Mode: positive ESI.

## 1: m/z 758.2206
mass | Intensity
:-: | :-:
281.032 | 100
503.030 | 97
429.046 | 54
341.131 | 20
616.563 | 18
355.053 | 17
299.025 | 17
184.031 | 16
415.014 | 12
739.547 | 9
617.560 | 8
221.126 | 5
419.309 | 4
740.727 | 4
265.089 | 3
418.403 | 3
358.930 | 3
Reads as siloxane background ion. A better scan would help confirm this. Estimated probability 0.93. Eluted at 22.9 min.

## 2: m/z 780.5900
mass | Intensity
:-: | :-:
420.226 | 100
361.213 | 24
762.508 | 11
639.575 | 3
A weak lead: PE 40:3, C45H84NO8P, [M+H-H2O]+. A better scan would help confirm this. Estimated probability 0.58. Eluted at 23.0 min.
Peak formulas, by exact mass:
- 361.213: C18H34O5P+

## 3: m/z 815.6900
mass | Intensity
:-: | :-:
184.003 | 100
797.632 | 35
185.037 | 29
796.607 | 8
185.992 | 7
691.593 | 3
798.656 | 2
Tentative composition C47H94N2O6P+. What was isolated is the M+2 isotope of that ion. Eluted at 23.0 min.

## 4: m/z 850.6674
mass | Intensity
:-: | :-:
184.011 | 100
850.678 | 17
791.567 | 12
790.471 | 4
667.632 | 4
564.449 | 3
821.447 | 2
Tentative composition C50H93NO7P+. A better scan would help confirm this. Much of the strong signal is not assigned to this ion. Eluted at 23.0 min.

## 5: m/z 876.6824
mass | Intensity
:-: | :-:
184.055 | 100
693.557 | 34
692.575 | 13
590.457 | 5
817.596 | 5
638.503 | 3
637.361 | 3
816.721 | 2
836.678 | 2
Tentative composition C52H95NO7P+. A better scan would help confirm this. Much of the strong signal is not assigned to this ion. Eluted at 23.1 min.

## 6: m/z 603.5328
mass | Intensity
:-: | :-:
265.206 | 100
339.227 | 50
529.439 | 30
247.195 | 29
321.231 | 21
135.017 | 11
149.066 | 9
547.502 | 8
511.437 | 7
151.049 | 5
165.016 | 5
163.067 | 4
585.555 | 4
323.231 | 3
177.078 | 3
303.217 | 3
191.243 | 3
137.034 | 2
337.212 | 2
The ion is C39H71O4+. A better scan would help confirm this. Much of the strong signal is not assigned to this ion. Eluted at 23.3 min.

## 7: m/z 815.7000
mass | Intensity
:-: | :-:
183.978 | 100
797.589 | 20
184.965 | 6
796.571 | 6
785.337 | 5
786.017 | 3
Tentative composition C47H96N2O6P+. Eluted at 23.8 min.

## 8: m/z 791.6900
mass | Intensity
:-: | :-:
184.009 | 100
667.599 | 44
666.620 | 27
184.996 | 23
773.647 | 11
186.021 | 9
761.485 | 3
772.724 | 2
Tentative composition C45H94N2O6P+. What was isolated is the M+2 isotope of that ion. Eluted at 23.6 min.

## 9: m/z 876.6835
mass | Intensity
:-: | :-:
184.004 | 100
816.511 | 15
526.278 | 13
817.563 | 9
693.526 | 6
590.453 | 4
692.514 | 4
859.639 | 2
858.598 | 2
Ion C52H95NO7P+, likely [M+H]+ of C52H94NO7P; structure open. A better scan would help confirm this. Estimated probability 0.75. Eluted at 23.7 min.
Peak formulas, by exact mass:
- 590.453: C32H65NO6P+

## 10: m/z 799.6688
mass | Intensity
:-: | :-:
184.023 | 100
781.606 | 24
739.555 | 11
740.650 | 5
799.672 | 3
Tentative composition C46H92N2O6P+. A better scan would help confirm this. Eluted at 23.0 min.

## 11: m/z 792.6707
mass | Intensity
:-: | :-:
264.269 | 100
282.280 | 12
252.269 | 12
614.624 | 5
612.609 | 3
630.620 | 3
Likely the lipid HexCer 42:2;O2 (C48H91NO8, [M+H-H2O]+). Estimated probability 0.82. Eluted at 23.4 min.
Peak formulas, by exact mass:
- 614.624: C42H80NO+
- 282.280: C18H36NO+
- 264.269: C18H34N+
- 252.269: C17H34N+

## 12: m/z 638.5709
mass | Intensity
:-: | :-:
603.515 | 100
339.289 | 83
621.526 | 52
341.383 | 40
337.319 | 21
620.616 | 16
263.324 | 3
The ion is C39H76NO5+. Much of the strong signal is not assigned to this ion. Eluted at 23.4 min.

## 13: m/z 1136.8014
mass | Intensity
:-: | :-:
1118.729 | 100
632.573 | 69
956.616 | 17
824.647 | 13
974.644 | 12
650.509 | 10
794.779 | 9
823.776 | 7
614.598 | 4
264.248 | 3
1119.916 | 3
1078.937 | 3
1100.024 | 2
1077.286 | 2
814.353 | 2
Tentative composition C60H114NO18+. A better scan would help confirm this. Much of the strong signal is not assigned to this ion. Eluted at 23.7 min.

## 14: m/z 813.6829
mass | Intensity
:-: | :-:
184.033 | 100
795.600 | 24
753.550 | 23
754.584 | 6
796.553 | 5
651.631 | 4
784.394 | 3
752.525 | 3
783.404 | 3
Tentative composition C47H94N2O6P+. A better scan would help confirm this. Eluted at 23.7 min.

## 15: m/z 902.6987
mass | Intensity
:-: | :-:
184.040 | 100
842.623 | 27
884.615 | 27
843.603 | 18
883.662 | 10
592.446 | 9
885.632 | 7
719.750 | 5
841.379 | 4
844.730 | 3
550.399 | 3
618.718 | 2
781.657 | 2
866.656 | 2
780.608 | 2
Likely the lipid PC O-46:7 (C54H96NO7P, [M+H]+). A better scan would help confirm this. Estimated probability 0.71. Eluted at 23.6 min.
Peak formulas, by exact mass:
- 184.040: C11H6NO2+

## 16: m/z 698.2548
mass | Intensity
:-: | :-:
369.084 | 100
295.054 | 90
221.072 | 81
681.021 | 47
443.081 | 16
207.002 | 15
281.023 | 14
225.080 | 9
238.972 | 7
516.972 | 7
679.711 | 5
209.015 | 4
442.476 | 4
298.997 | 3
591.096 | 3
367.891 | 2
Reads as siloxane background ion. A better scan would help confirm this. Estimated probability 0.93. Eluted at 23.0 min.

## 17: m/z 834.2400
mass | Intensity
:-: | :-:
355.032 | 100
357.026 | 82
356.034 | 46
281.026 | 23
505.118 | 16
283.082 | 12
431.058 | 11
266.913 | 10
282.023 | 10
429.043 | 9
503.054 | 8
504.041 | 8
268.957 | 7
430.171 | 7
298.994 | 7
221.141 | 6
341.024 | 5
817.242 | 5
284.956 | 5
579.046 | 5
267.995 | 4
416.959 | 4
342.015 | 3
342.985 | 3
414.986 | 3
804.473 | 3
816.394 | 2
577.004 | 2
Reads as siloxane background ion. A better scan would help confirm this. Estimated probability 0.93. Eluted at 23.4 min.

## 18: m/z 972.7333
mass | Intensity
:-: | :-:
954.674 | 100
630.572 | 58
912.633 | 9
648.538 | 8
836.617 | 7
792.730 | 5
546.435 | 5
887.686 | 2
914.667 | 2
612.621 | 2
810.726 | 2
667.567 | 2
The ion is C54H102NO13+. A better scan would help confirm this. Much of the strong signal is not assigned to this ion. Eluted at 23.0 min.

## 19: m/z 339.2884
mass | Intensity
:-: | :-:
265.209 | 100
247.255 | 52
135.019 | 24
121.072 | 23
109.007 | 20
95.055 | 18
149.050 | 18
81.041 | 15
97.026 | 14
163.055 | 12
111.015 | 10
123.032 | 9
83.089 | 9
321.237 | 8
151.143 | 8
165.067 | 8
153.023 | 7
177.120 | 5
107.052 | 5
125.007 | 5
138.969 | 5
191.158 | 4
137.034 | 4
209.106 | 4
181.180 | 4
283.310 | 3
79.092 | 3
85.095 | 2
Tentative composition C21H39O3+. A better scan would help confirm this. Much of the strong signal is not assigned to this ion. Eluted at 23.3 min.

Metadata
Sample origin: Homo sapiens
Mass spectrometer: LTQ Velos ETD
Material: blood plasma
Method: LC-MS/MS lipidomics, positive mode
Clinical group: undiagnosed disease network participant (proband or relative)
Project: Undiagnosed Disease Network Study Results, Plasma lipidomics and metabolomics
